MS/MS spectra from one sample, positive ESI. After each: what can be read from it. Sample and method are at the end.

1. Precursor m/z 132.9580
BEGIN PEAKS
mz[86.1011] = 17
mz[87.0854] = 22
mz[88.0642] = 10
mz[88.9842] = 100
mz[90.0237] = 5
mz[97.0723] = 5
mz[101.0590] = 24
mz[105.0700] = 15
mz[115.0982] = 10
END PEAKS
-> Reads as inorganic or metal-containing ion. A better scan would help confirm this. Confidence 0.72. Observed at 7.6 min.

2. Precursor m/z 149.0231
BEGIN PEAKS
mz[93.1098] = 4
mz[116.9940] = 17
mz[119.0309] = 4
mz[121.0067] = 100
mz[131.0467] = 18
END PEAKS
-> Best ion formula, uncertain: C8H5O3+. A better scan would help confirm this. Much of the strong signal is not assigned to this ion. Observed at 7.6 min.

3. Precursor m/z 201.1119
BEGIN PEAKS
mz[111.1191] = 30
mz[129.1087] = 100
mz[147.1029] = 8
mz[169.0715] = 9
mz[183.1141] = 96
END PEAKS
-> Best ion formula, uncertain: C10H17O4+. A better scan would help confirm this. Much of the strong signal is not assigned to this ion. Observed at 7.6 min.

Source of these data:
Sample origin: Homo sapiens
MS platform: LTQ Orbitrap Velos (Thermo Scientific)
Material: maternal plasma
Data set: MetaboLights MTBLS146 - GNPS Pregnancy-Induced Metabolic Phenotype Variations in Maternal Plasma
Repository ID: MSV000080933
